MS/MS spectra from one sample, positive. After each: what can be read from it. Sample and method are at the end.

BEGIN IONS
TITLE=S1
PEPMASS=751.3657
120.0798 4
136.0751 15 C8H10NO+
166.0863 26 C9H12NO2+
169.1331 23 C9H17N2O+
181.0970 7 C9H13N2O2+
197.1281 28 C10H17N2O2+
198.1310 3
209.0921 14 C10H13N2O3+
229.1187 4
233.1286 35 C13H17N2O2+
234.1317 5
261.1234 52 C14H17N2O3+
262.1266 8
263.1389 82 C14H19N2O3+
264.1422 13
293.1136 4
298.1765 3
326.1709 57
327.1739 10
342.1814 11
343.1941 5
360.1920 29
361.1951 7
374.1712 11
390.1656 3
392.1817 13
393.1839 3
461.2392 20
462.2426 6
489.2340 100
490.2368 28
491.2400 5
586.2872 3
588.3019 11
589.3055 3
751.3651 95 precursor
END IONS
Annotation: [M+H]+ of C38H50N6O10; probably CC(C)C(NC(=O)C1CCCN1C(=O)C(N)Cc1ccc(O)cc1)C(=O)NC(CCC(=O)O)C(=O)N1CCCC1C(=O)NC(Cc1ccccc1)C(=O)O or a near isomer. Class: Carboxylic acids and derivatives. Estimated probability 0.78. It comes off at 254 s.
Candidates for C38H50N6O10 [M+H]+, with the chance of each: CC(C)C(NC(=O)C1CCCN1C(=O)C(N)Cc1ccc(O)cc1)C(=O)NC(CCC(=O)O)C(=O)N1CCCC1C(=O)NC(Cc1ccccc1)C(=O)O, p=78%; other, p=22%

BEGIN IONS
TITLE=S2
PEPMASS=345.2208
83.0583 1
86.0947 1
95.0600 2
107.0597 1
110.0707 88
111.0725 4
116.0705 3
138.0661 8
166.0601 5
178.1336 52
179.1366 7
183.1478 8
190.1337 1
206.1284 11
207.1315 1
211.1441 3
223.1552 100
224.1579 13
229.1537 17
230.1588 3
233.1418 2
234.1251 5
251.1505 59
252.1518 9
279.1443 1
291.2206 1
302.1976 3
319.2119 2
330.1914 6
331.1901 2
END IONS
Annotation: Likely magnesium adduct ion: MgC13H34N2O5Na+. Estimated probability 0.51. It comes off at 256 s.

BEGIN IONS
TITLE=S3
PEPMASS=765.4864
147.0762 6 C5H11N2O3+
169.1333 8 C9H17N2O+
183.1488 2
185.1647 5 C10H21N2O+
197.1285 5 C10H17N2O2+
211.1438 6 C11H19N2O2+
213.1598 16 C11H21N2O2+
214.1643 2
227.1034 3
229.1545 5 C11H21N2O3+
244.1290 100
245.1319 12
246.1333 1
282.2209 2
308.2331 1
310.2118 11 C16H28N3O3+
311.2150 2
326.2426 9 C17H32N3O3+
327.2490 1
338.2067 4
343.1969 1
345.1835 1
380.2901 1
381.2903 1
395.3025 1
409.2805 4
423.2961 10
424.2986 3
440.2505 28
441.2534 6
494.3691 4
522.3634 9
523.3665 4
553.3335 5
554.3369 2
765.4850 10 precursor
END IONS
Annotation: Likely formula C37H64N8O9 ([M+H]+, ion C37H65N8O9+). Estimated probability 0.75. It comes off at 260 s.

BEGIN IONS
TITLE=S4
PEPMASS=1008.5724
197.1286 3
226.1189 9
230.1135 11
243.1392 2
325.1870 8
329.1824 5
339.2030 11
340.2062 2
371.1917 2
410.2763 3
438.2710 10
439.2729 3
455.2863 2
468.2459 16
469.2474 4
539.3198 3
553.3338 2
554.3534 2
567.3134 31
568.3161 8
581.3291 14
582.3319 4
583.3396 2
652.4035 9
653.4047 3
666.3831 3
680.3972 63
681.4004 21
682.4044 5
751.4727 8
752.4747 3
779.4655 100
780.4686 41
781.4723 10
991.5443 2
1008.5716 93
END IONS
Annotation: Tentatively CCC(C)C(NC(=O)C(CCC(=O)O)NC(=O)C(CC(C)C)NC(=O)C(CCC(N)=O)NC(=O)C1CCCN1C(=O)C(N)C(C)C)C(=O)NC(C(=O)N1CCCC1C(=O)NC(CC(N)=O)C(=O)O)C(C)C or a related isomer (C46H77N11O14, [M+H]+). Estimated probability 0.64. It comes off at 254 s.
Candidates for C46H77N11O14 [M+H]+, with the chance of each: CCC(C)C(NC(=O)C(CCC(=O)O)NC(=O)C(CC(C)C)NC(=O)C(CCC(N)=O)NC(=O)C1CCCN1C(=O)C(N)C(C)C)C(=O)NC(C(=O)N1CCCC1C(=O)NC(CC(N)=O)C(=O)O)C(C)C, p=64%; other, p=36%

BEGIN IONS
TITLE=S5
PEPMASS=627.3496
120.0799 2
127.0859 3
155.0814 18 C7H11N2O2+
156.0828 1
183.1481 3
185.1646 1
217.1331 22 C13H17N2O+
218.1367 3
229.1545 87 C11H21N2O3+
230.1578 10
231.1600 1
240.1709 2
245.1282 17 C14H17N2O2+
246.1316 3
252.1337 5 C12H18N3O3+
268.1655 1
270.1447 4 C12H20N3O4+
286.1758 38 C13H24N3O4+
287.1787 5
302.1496 8 C16H20N3O3+
303.1531 1
337.2230 6
338.2242 1
342.1805 2
365.2169 3
383.2280 100
384.2315 22
385.2333 3
399.2034 5 C21H27N4O4+
400.2050 1
530.2964 10 C27H40N5O6+
531.2995 3
609.3375 1
627.3484 20 precursor
END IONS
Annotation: [M+H]+ of C32H46N6O7; probably Isoleucine, L-prolyl-phenylalanyl-prolylglycyl-prolyl-, CCC(C)C(NC(=O)C1CCCN1C(=O)CNC(=O)C1CCCN1C(=O)C(Cc1ccccc1)NC(=O)C1CCCN1)C(=O)O or a near isomer. Class: Polypeptides. Estimated probability 0.71. It comes off at 251 s.
Candidates for C32H46N6O7 [M+H]+, with the chance of each: Isoleucine, L-prolyl-phenylalanyl-prolylglycyl-prolyl-, CCC(C)C(NC(=O)C1CCCN1C(=O)CNC(=O)C1CCCN1C(=O)C(Cc1ccccc1)NC(=O)C1CCCN1)C(=O)O, p=71%; CC(C)CC(NC(=O)C1CCCN1C(=O)CNC(=O)C1CCCN1C(=O)C(Cc1ccccc1)NC(=O)C1CCCN1)C(=O)O (in silico), p=3%; other, p=26%

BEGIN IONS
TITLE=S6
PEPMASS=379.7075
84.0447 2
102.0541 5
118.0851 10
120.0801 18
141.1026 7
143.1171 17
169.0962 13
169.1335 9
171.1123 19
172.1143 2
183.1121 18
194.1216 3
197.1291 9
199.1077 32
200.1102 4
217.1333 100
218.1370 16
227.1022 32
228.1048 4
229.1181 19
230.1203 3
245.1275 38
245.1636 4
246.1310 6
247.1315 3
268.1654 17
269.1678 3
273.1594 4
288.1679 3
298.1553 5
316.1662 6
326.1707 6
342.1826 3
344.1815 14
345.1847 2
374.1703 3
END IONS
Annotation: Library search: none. Formula: undetermined. Low-mass fragments fit 141.1026 C7H13N2O+, 120.0801 C8H10N+, 118.0851 C5H12NO2+. Commonly read as 120.0801 (phenylalanine immonium), though other structures fit. It comes off at 256 s.

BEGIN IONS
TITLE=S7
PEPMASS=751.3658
120.0801 4
136.0750 14 C8H10NO+
166.0859 24 C9H12NO2+
169.1331 22 C9H17N2O+
181.0968 7 C9H13N2O2+
197.1284 26 C10H17N2O2+
198.1301 3
209.0921 14 C10H13N2O3+
226.1191 3
229.1186 3
233.1286 34 C13H17N2O2+
234.1318 4
261.1234 49 C14H17N2O3+
262.1263 8
263.1387 82 C14H19N2O3+
264.1420 11
293.1128 3
298.1754 3
326.1709 54
327.1734 9
342.1814 10
343.1959 11
360.1917 27
361.1942 6
374.1709 11
390.1666 3
392.1810 13
393.1850 3
461.2394 20
462.2419 5
489.2339 100
490.2371 28
491.2401 5
588.3021 11
589.3062 4
751.3649 97 precursor
END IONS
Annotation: [M+H]+ of C38H50N6O10; probably CC(C)C(NC(=O)C1CCCN1C(=O)C(N)Cc1ccc(O)cc1)C(=O)NC(CCC(=O)O)C(=O)N1CCCC1C(=O)NC(Cc1ccccc1)C(=O)O or a near isomer. Estimated probability 0.78. It comes off at 252 s.
Candidates for C38H50N6O10 [M+H]+, with the chance of each: CC(C)C(NC(=O)C1CCCN1C(=O)C(N)Cc1ccc(O)cc1)C(=O)NC(CCC(=O)O)C(=O)N1CCCC1C(=O)NC(Cc1ccccc1)C(=O)O, p=78%; other, p=22%

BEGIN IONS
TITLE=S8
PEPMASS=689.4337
110.0707 11 C5H8N3+
138.0663 2
178.1333 4 C10H16N3+
183.1485 8 C10H19N2O+
206.1281 2
211.1439 10 C11H19N2O2+
212.1462 1
223.1554 35
224.1583 4
229.1544 100 C11H21N2O3+
230.1574 12
231.1593 1
249.0991 2
251.1500 45 C12H19N4O2+
252.1531 6
308.1965 1
324.2274 2
326.2070 2
330.1918 1
342.2389 4
344.1811 1
348.2011 1
362.1812 2
364.2332 1
433.2918 3
439.2903 24
440.2945 6
459.2307 1
461.2859 17
462.2895 4
552.3737 3
553.3771 1
572.3191 1
689.4327 37 precursor
END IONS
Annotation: Tentatively CC(C)CC(NC(=O)C1CCCN1C(=O)C(CC(C)C)NC(=O)C1CCCN1C(=O)C(CC(C)C)NC(=O)C(N)Cc1cnc[nH]1)C(=O)O or a related isomer (C34H56N8O7, [M+H]+). Estimated probability 0.51. It comes off at 261 s.
Candidates for C34H56N8O7 [M+H]+, with the chance of each: CC(C)CC(NC(=O)C1CCCN1C(=O)C(CC(C)C)NC(=O)C1CCCN1C(=O)C(CC(C)C)NC(=O)C(N)Cc1cnc[nH]1)C(=O)O, p=31%; CC(C)CC(N)C(=O)NC(Cc1cnc[nH]1)C(=O)NC(CC(C)C)C(=O)N1CCCC1C(=O)NC(CC(C)C)C(=O)N1CCCC1C(=O)O, p=4%; other, p=65%

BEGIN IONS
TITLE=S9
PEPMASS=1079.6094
200.1392 4 C9H18N3O2+
215.1385 4 C10H19N2O3+
228.1344 5
308.1967 15
316.1873 3
325.1870 5
391.2329 4
409.2437 9
427.2537 3
519.2894 3
535.3231 4
537.3029 8
545.2950 3
610.3554 3
620.3419 5
636.3706 7
637.3688 3
638.3515 25
639.3526 8
746.4211 3
755.4272 2
764.4310 10
765.4315 3
834.4758 4
835.4662 3
847.4708 3
848.4525 4
852.4824 91
853.4856 41
854.4891 10
865.4769 28
866.4793 13
867.4813 4
1061.6041 3
1062.5966 2
1079.6091 100 precursor
END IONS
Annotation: Tentatively CCC(C)C(NC(=O)C(N)CC(N)=O)C(=O)N1CCCC1C(=O)N1CCCC1C(=O)NC(CC(C)C)C(=O)NC(C(=O)NC(CCC(N)=O)C(=O)NC(C(=O)N1CCCC1C(=O)NC(C(=O)O)C(C)C)C(C)O)C(C)O or a related isomer (C49H82N12O15, [M+H]+). Estimated probability 0.51. It comes off at 250 s.
Candidates for C49H82N12O15 [M+H]+, with the chance of each: CCC(C)C(NC(=O)C(N)CC(N)=O)C(=O)N1CCCC1C(=O)N1CCCC1C(=O)NC(CC(C)C)C(=O)NC(C(=O)NC(CCC(N)=O)C(=O)NC(C(=O)N1CCCC1C(=O)NC(C(=O)O)C(C)C)C(C)O)C(C)O, p=34%; CC(C)CC(NC(=O)C1CCCN1C(=O)C1CCCN1C(=O)C(CC(C)C)NC(=O)C(N)CC(N)=O)C(=O)NC(C(=O)NC(CCC(N)=O)C(=O)NC(C(=O)N1CCCC1C(=O)NC(C(=O)O)C(C)C)C(C)O)C(C)O (in silico), p=3%; other, p=63%

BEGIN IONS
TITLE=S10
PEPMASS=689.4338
110.0707 11 C5H8N3+
138.0665 2
178.1334 5 C10H16N3+
183.1482 9 C10H19N2O+
206.1295 2
211.1440 12 C11H19N2O2+
212.1464 2
223.1552 39 C11H19N4O+
224.1579 5
229.1544 100 C11H21N2O3+
230.1580 12
231.1600 1
234.1229 1
249.0984 2
251.1496 48
252.1529 6
308.1984 1
319.2120 1
324.2273 2
326.2059 2
330.1933 1
342.2386 4
344.1813 1
348.2020 1
362.1820 2
364.2340 3
428.2132 2
433.2929 4
439.2910 23
440.2933 5
461.2858 17
462.2890 4
552.3788 3
553.3805 1
689.4328 33 precursor
END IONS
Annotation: Tentatively CC(C)CC(NC(=O)C1CCCN1C(=O)C(CC(C)C)NC(=O)C1CCCN1C(=O)C(CC(C)C)NC(=O)C(N)Cc1cnc[nH]1)C(=O)O or a related isomer (C34H56N8O7, [M+H]+). Estimated probability 0.51. It comes off at 263 s.
Candidates for C34H56N8O7 [M+H]+, with the chance of each: CC(C)CC(NC(=O)C1CCCN1C(=O)C(CC(C)C)NC(=O)C1CCCN1C(=O)C(CC(C)C)NC(=O)C(N)Cc1cnc[nH]1)C(=O)O, p=31%; CC(C)CC(N)C(=O)NC(Cc1cnc[nH]1)C(=O)NC(CC(C)C)C(=O)N1CCCC1C(=O)NC(CC(C)C)C(=O)N1CCCC1C(=O)O, p=4%; other, p=65%

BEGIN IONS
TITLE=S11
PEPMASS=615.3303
120.0803 8 C8H10N+
136.0752 60 C8H10NO+
147.1126 7 C6H15N2O2+
155.0817 27 C7H11N2O2+
183.1498 32 C10H19N2O+
197.1293 13
199.1082 9 C9H15N2O3+
211.1438 10 C11H19N2O2+
213.0849 14 C9H13N2O4+
217.1331 63 C13H17N2O+
218.1364 11
225.1236 7 C11H17N2O3+
229.1552 7 C11H21N2O3+
233.1288 14 C13H17N2O2+
235.1445 54 C13H19N2O2+
236.1474 9
240.1709 8
241.0833 7
243.1352 13
244.1306 12
245.1271 35 C14H17N2O2+
252.1333 16 C12H18N3O3+
262.1404 41
263.1386 24 C14H19N2O3+
337.2230 57
338.2256 9
341.1804 15
354.1692 8
359.1919 100
360.1952 19
365.2180 42
366.2220 8
484.2700 11
577.3000 10
581.3467 7
609.3365 14
END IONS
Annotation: Ion formula probably C27H47N6O10+. The call may need more than this one scan. Estimated probability 0.62. It comes off at 265 s.

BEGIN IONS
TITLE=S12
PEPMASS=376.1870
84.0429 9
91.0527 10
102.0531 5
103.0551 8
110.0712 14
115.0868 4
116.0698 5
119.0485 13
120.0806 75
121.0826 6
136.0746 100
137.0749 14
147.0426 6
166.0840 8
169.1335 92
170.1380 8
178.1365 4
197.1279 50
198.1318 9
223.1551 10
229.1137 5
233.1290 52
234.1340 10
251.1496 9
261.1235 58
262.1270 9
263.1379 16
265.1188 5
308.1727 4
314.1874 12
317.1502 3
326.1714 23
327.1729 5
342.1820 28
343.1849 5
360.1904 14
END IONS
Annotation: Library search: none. Ranked ion formulas (unconfirmed): C19H26N3O5+ (90% of fragment height). Low-mass fragments fit 120.0806 C8H10N+, 102.0531 C4H8NO2+. Commonly read as 120.0806 (phenylalanine immonium), though other structures fit. It comes off at 254 s.

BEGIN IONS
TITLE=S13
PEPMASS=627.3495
120.0796 2
127.0863 4 C6H11N2O+
155.0812 21 C7H11N2O2+
156.0839 2
183.1487 3
217.1336 20 C13H17N2O+
218.1364 3
229.1544 83 C11H21N2O3+
230.1576 10
240.1714 2
245.1286 16 C14H17N2O2+
246.1319 2
252.1347 5
268.1638 1
269.1487 1
270.1452 5
286.1757 37 C13H24N3O4+
287.1788 4
302.1498 3
337.2238 6
342.1799 2
365.2176 3
371.2070 1
383.2282 100
384.2315 21
385.2339 2
399.2032 5 C21H27N4O4+
400.2064 1
530.2965 9 C27H40N5O6+
531.3019 3
609.3395 1
627.3485 20 precursor
END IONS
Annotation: [M+H]+ of C32H46N6O7; probably Isoleucine, L-prolyl-phenylalanyl-prolylglycyl-prolyl-, CCC(C)C(NC(=O)C1CCCN1C(=O)CNC(=O)C1CCCN1C(=O)C(Cc1ccccc1)NC(=O)C1CCCN1)C(=O)O or a near isomer. Estimated probability 0.71. It comes off at 253 s.
Candidates for C32H46N6O7 [M+H]+, with the chance of each: Isoleucine, L-prolyl-phenylalanyl-prolylglycyl-prolyl-, CCC(C)C(NC(=O)C1CCCN1C(=O)CNC(=O)C1CCCN1C(=O)C(Cc1ccccc1)NC(=O)C1CCCN1)C(=O)O, p=71%; CC(C)CC(NC(=O)C1CCCN1C(=O)CNC(=O)C1CCCN1C(=O)C(Cc1ccccc1)NC(=O)C1CCCN1)C(=O)O (in silico), p=3%; other, p=26%

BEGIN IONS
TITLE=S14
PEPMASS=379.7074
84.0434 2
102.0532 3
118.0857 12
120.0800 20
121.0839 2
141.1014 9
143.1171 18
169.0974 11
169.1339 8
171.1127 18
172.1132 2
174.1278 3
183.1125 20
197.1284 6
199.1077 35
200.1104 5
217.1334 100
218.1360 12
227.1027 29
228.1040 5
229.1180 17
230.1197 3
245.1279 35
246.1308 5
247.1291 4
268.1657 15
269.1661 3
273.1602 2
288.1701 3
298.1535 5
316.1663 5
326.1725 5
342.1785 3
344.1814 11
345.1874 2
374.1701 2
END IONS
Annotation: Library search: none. Formula: undetermined. Low-mass fragments fit 169.1339 C9H17N2O+, 120.0800 C8H10N+, 118.0857 C5H12NO2+. Commonly read as 120.0800 (phenylalanine immonium), though other structures fit. It comes off at 259 s.

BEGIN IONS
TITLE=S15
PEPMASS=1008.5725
197.1283 4 C10H17N2O2+
226.1189 9
230.1135 11
243.1352 2
325.1877 6
329.1806 5
339.2031 11
340.2065 2
342.2041 2
356.2204 2
410.2757 3
438.2708 11
439.2741 2
455.2909 3
468.2447 15
469.2455 3
539.3210 3
553.3356 2
554.3548 2
567.3140 29
568.3167 7
581.3299 13
582.3323 4
652.4047 8
653.4034 3
666.3815 3
680.3973 60
681.4005 19
682.4027 4
751.4731 9
752.4818 3
779.4652 94
780.4688 40
781.4694 9
991.5482 2
1008.5718 100 precursor
END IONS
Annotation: Tentatively CCC(C)C(NC(=O)C(CCC(=O)O)NC(=O)C(CC(C)C)NC(=O)C(CCC(N)=O)NC(=O)C1CCCN1C(=O)C(N)C(C)C)C(=O)NC(C(=O)N1CCCC1C(=O)NC(CC(N)=O)C(=O)O)C(C)C or a related isomer (C46H77N11O14, [M+H]+). Estimated probability 0.64. It comes off at 256 s.
Candidates for C46H77N11O14 [M+H]+, with the chance of each: CCC(C)C(NC(=O)C(CCC(=O)O)NC(=O)C(CC(C)C)NC(=O)C(CCC(N)=O)NC(=O)C1CCCN1C(=O)C(N)C(C)C)C(=O)NC(C(=O)N1CCCC1C(=O)NC(CC(N)=O)C(=O)O)C(C)C, p=64%; other, p=36%

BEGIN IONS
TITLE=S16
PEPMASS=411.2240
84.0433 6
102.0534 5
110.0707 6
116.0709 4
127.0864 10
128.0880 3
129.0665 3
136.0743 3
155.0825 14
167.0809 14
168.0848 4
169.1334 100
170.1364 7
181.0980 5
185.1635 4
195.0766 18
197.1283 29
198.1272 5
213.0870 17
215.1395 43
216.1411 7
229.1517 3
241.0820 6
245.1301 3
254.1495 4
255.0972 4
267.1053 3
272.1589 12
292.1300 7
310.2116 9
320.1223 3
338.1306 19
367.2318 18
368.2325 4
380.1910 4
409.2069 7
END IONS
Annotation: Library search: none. Ranked ion formulas (unconfirmed): C19H31N4O6+ (88% of fragment height). Mass differences fit CO2 to 367.2318. Low-mass fragments fit 102.0534 C4H8NO2+. It comes off at 267 s.

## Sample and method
Source: Staphylococcus aureus
Acquired on: impact
Study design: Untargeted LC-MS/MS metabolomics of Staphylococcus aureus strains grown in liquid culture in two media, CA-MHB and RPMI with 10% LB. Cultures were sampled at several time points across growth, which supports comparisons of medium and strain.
Method: positive polarity, MS2
Time: 2.0 h
Medium: CA-MHB
Strain: LAC
Dataset: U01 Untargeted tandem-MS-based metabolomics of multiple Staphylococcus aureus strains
